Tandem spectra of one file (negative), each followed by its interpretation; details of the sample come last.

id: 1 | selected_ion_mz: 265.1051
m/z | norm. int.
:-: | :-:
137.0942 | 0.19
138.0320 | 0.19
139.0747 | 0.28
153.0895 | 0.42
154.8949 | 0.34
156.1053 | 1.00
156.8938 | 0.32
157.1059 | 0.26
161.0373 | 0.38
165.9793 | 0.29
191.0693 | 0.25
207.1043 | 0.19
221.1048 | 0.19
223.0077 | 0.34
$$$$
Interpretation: Ion formula probably C12H18NaO5-. Another ion of the same compound would help confirm this. Some main peaks are unassigned, so the spectrum may be mixed. Retention 5.4 min. CE 15.

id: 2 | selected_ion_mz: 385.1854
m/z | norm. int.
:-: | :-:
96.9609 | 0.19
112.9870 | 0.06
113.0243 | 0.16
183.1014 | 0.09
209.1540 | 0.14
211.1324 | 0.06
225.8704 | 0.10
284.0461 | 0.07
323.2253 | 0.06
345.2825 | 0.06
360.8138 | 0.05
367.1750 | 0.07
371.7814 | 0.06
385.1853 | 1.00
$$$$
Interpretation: Mass differences fit H2O to 367.1750, C6H8O6 to 209.1540. Retention 5.4 min. CE 15.

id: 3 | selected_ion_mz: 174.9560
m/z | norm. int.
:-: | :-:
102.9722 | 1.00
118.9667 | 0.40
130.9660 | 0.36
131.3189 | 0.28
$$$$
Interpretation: Composition CH5O6P2-; not identified further. A better scan would help confirm this. Some main peaks are unassigned, so the spectrum may be mixed. Retention 5.4 min. CE 15.

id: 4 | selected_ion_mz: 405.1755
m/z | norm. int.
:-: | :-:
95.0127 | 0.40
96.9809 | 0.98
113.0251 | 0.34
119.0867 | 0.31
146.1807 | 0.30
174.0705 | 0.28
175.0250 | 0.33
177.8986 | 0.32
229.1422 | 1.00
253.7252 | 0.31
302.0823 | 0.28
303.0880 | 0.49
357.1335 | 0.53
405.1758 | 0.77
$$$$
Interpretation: Ion formula probably C18H29O10-. Some main peaks are unassigned, so the spectrum may be mixed. Retention 5.5 min. CE 15.

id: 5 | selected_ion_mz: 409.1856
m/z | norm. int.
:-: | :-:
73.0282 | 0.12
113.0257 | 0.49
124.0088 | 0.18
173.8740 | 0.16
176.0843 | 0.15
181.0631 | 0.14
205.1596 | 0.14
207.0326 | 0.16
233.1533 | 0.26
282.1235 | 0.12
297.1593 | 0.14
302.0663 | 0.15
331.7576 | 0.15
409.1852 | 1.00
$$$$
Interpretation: Ion formula probably C21H29O8-. Retention 5.5 min. CE 15.

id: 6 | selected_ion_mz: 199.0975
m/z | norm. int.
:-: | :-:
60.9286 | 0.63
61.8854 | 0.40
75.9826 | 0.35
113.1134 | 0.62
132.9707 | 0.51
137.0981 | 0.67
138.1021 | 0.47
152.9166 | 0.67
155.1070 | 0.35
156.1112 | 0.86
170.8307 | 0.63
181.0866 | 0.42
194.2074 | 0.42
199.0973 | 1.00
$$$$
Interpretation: Ion formula probably C10H15O4-. Some main peaks are unassigned, so the spectrum may be mixed. Retention 5.5 min. CE 15.

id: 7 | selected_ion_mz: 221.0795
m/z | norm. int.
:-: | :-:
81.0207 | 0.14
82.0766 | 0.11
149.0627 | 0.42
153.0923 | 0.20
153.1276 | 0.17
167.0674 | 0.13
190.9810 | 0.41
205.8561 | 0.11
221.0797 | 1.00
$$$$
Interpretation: Ion formula probably C10H14NaO4-. Another ion of the same compound would help confirm this. Retention 5.5 min. CE 15.

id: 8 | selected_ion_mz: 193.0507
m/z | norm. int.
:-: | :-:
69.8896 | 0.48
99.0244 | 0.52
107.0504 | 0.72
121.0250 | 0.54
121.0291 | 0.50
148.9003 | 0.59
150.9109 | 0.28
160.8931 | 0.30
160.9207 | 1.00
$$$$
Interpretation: Composition C10H9O4-; not identified further. Some main peaks are unassigned, so the spectrum may be mixed. Retention 5.5 min. CE 15.

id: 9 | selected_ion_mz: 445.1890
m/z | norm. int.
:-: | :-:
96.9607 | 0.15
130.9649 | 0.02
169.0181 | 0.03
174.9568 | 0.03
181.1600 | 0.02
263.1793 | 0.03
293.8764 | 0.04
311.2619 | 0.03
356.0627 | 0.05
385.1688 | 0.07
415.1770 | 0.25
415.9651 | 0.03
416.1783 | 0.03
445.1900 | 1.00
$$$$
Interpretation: Mass differences fit CH2O to 415.1770, C2H4O2 to 385.1688. Retention 5.6 min. CE 15.

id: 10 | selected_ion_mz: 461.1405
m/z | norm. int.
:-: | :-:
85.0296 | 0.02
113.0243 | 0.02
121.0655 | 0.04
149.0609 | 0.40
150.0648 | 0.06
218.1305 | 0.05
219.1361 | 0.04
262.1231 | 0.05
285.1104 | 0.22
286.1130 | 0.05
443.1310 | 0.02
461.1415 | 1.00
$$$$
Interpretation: Tentatively gamma-CEHC glucuronide, Cc1c(OC2OC(C(=O)O)C(O)C(O)C2O)cc2c(c1C)OC(C)(CCC(=O)O)CC2 or a related isomer (C21H28O10, [M+Na-2H]-). Another ion of the same compound would help confirm this. Retention 5.6 min. CE 15.
Peak formulas, by exact mass: 461.1415: C21H26NaO10- precursor; 443.1310: C21H24NaO9- (loss of H2O); 285.1104: C15H18NaO4-; 219.1361: C12H20NaO2-; 149.0609: C9H9O2-; 121.0655: C8H9O-; 113.0243: C5H5O3-; 85.0296: C4H5O2-

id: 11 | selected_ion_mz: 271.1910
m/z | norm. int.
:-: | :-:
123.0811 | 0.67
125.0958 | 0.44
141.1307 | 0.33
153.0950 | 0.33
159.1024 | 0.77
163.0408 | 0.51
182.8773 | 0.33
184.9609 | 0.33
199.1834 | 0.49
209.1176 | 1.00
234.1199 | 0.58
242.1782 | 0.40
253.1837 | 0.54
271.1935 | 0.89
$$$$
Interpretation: Ion formula probably C15H27O4-. Retention 5.6 min. CE 15.

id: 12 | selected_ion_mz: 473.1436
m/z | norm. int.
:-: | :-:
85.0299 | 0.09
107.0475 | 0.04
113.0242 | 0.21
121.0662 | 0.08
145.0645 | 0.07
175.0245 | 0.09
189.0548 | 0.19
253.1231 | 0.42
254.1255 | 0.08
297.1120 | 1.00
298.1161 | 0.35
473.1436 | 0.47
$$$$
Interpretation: Likely formula C24H26O10 ([M-H]-, ion C24H25O10-). Retention 5.6 min. CE 15.
Structure candidates for C24H26O10 [M-H]-, most likely first: Enterolactone 3''-glucuronide, O=C1OCC(Cc2cccc(OC3OC(C(=O)O)C(O)C(O)C3O)c2)C1Cc1cccc(O)c1, p=34%; Enterolactone 3'-glucuronide, O=C1OCC(Cc2cccc(O)c2)C1Cc1cccc(OC2OC(C(=O)O)C(O)C(O)C2O)c1, p=19%; none of these, p=47%
Peak formulas, by exact mass: 473.1436: C24H25O10- precursor; 297.1120: C18H17O4-; 253.1231: C17H17O2-; 189.0548: C11H9O3-; 175.0245: C6H7O6-; 121.0662: C8H9O-; 113.0242: C5H5O3-; 85.0299: C4H5O2-

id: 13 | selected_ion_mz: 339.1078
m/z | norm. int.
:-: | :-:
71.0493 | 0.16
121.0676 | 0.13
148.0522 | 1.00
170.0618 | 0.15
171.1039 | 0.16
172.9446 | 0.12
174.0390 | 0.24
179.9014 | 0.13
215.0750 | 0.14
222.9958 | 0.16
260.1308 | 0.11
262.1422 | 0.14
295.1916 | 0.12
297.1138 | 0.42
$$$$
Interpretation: Ion formula probably C16H19O8-. A better scan would help confirm this. Some main peaks are unassigned, so the spectrum may be mixed. Retention 5.7 min. CE 15.

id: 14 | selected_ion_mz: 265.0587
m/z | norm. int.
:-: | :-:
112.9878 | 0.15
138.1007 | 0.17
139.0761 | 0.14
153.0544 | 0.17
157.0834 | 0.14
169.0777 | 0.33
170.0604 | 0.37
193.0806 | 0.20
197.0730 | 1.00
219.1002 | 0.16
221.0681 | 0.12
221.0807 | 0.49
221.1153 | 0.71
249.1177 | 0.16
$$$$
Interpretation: Composition C13H10N2NaO3-; not identified further. Another ion of the same compound would help confirm this. Some main peaks are unassigned, so the spectrum may be mixed. Retention 5.7 min. CE 15.

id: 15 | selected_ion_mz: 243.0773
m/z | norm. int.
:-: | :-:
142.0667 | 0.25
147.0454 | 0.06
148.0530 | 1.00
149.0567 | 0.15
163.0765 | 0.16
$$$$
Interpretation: Likely formula C13H12N2O3 ([M-H]-, ion C13H11N2O3-). A better scan would help confirm this. Retention 5.7 min. CE 15.
Structure candidates for C13H12N2O3 [M-H]-, most likely first: Indolyl-3-acryloylglycine, O=C(O)CNC(=O)C=Cc1c[nH]c2ccccc12, p=27%; 2-[3-(1H-indol-2-yl)prop-2-enoylamino]acetic acid, O=C(O)CNC(=O)C=Cc1cc2ccccc2[nH]1, p=25%; none of these, p=48%
Peak formulas, by exact mass: 147.0454: C9H7O2- (loss of C4H4N2O); 142.0667: C10H8N-

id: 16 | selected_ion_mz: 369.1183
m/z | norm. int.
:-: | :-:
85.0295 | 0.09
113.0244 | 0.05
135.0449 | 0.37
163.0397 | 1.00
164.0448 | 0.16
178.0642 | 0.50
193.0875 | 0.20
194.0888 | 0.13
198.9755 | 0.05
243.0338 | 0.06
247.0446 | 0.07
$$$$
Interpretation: Likely formula C17H22O9 ([M-H]-, ion C17H21O9-). Retention 5.7 min. CE 15.
Structure candidates for C17H22O9 [M-H]-, most likely first: C=CCc1cc(OC)c(OC2OC(C(=O)O)C(O)C(O)C2O)c(OC)c1 (in silico), p=10%; none of these, p=90%
Peak formulas, by exact mass: 247.0446: C9H11O8-; 193.0875: C11H13O3-; 163.0397: C9H7O3-; 135.0449: C8H7O2-; 113.0244: C5H5O3-; 85.0295: C4H5O2-

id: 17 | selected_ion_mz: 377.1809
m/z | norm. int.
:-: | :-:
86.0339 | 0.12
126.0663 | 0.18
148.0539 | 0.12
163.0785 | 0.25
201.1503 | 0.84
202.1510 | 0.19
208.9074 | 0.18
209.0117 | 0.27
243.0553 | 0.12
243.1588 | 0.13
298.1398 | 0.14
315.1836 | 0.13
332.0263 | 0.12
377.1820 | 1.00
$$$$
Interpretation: Ion formula probably C17H29O9-. Retention 5.7 min. CE 15.

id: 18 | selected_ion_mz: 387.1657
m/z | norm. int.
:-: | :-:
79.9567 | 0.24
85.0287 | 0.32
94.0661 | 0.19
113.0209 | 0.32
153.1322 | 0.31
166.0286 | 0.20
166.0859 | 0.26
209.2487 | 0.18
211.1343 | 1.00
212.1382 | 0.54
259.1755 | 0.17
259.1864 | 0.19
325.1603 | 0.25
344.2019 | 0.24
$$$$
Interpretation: Ion formula probably C18H27O9-. Some main peaks are unassigned, so the spectrum may be mixed. Retention 5.8 min. CE 15.

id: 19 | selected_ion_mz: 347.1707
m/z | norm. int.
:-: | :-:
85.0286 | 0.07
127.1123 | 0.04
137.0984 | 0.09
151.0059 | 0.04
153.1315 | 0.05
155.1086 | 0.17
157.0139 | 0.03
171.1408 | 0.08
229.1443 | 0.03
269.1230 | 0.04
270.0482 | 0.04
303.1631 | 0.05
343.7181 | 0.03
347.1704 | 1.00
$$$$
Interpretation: Ion formula probably C16H27O8-. Retention 5.8 min. CE 15.

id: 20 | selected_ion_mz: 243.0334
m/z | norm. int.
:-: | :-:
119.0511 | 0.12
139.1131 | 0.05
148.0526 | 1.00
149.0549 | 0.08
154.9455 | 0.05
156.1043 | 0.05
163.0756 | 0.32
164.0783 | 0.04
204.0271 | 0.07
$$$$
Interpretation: Mass differences fit SO3 to 163.0756. Tentative formulas, best first: C10H11O5S-, score 0.67. The first would be C10H12O5S as [M-H]-. Under C10H11O5S-: assigned ions: 163.0756 C10H11O2-, 119.0511 C8H7O-. Retention 5.8 min. CE 15.

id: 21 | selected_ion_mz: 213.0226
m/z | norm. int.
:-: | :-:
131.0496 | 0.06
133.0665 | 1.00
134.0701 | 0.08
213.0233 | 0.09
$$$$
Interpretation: Ion formula probably C9H9O4S-. A better scan would help confirm this. Retention 5.8 min. CE 15.
Peak formulas, by exact mass: 213.0233: C9H9O4S- precursor; 133.0665: C9H9O- (loss of SO3); 131.0496: C9H7O- (loss of H2O3S)

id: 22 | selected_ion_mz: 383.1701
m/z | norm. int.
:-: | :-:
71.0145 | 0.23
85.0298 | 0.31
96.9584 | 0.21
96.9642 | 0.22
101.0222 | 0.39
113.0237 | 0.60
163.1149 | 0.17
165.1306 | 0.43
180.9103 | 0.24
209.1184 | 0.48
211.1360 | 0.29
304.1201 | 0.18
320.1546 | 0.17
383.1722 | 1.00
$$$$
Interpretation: Ion formula probably C19H27O8-. A better scan would help confirm this. Retention 5.8 min. CE 15.

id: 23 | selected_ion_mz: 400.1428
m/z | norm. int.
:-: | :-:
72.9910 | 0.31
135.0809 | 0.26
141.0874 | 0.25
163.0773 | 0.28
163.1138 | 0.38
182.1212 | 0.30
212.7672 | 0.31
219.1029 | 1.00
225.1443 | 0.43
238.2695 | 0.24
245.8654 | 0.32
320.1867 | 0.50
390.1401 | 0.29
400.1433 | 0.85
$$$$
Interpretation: Mass differences fit SO3 to 320.1867. Retention 5.8 min. CE 15.

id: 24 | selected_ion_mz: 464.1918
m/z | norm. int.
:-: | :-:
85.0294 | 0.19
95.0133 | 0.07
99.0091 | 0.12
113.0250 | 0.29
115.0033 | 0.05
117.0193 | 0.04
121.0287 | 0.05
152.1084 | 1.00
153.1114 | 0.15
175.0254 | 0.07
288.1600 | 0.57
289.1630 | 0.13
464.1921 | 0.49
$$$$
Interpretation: Ion formula probably C23H30NO9-. Retention 5.8 min. CE 15.
Peak formulas, by exact mass: 464.1921: C23H30NO9- precursor; 288.1600: C17H22NO3-; 175.0254: C6H7O6-; 152.1084: C9H14NO-; 121.0287: C7H5O2-; 117.0193: C4H5O4-; 115.0033: C4H3O4-; 113.0250: C5H5O3-; 99.0091: C4H3O3-; 95.0133: C5H3O2-; 85.0294: C4H5O2-

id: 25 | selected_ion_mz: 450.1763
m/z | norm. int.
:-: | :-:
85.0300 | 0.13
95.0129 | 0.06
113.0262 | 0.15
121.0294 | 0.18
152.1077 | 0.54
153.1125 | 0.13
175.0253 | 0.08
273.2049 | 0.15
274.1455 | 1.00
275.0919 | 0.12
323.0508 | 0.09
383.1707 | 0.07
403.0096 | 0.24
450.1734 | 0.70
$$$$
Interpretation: Mass differences fit C6H8O6 to 274.1455. Retention 5.9 min. CE 15.

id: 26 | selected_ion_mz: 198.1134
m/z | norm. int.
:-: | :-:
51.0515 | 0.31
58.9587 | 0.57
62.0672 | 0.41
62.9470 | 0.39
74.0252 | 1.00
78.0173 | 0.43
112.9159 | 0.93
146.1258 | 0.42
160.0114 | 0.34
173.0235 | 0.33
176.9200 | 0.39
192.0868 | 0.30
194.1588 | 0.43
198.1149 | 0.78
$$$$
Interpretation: Ion formula probably C10H16NO3-. Some main peaks are unassigned, so the spectrum may be mixed. Retention 5.9 min. CE 15.

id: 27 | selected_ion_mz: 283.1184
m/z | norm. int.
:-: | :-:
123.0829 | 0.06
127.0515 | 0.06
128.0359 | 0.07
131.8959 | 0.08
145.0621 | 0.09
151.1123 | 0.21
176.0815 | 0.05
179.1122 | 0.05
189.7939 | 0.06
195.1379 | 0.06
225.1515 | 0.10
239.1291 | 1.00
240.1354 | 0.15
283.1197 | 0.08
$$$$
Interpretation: Ion formula probably C14H19O6-. Retention 5.9 min. CE 15.
Peak formulas, by exact mass: 283.1197: C14H19O6- precursor; 239.1291: C13H19O4- (loss of CO2); 195.1379: C12H19O2- (loss of C2O4); 151.1123: C10H15O-; 123.0829: C8H11O-

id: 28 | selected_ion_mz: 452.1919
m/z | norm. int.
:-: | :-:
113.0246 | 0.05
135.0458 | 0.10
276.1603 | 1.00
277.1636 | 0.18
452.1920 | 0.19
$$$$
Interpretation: Likely formula C22H31NO9 ([M-H]-, ion C22H30NO9-). Retention 5.9 min. CE 15.
Structure candidates for C22H31NO9 [M-H]-, most likely first: O=C(O)C1OC(Oc2cc(CCCCC(=O)N3CCCCC3)ccc2O)C(O)C(O)C1O (in silico), p=7%; O=C(O)C1OC(Oc2ccc(CCCCC(=O)N3CCCCC3)cc2O)C(O)C(O)C1O (in silico), p=7%; none of these, p=86%
Peak formulas, by exact mass: 452.1920: C22H30NO9- precursor; 276.1603: C16H22NO3-; 135.0458: C8H7O2-; 113.0246: C5H5O3-

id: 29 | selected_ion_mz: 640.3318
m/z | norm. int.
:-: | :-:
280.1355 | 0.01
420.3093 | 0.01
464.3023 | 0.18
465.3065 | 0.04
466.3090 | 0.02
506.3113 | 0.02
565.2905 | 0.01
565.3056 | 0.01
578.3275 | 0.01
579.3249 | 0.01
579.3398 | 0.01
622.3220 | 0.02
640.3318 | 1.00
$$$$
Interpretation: Ion formula probably C32H50NO12-. Retention 6.0 min. CE 15.
Peak formulas, by exact mass: 640.3318: C32H50NO12- precursor; 622.3220: C32H48NO11- (loss of H2O); 565.3056: C30H45O10- (loss of C2H5NO2); 506.3113: C28H44NO7-; 464.3023: C26H42NO6-; 280.1355: C18H18NO2-

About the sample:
Instrument: Waters SYNAPT G2-S
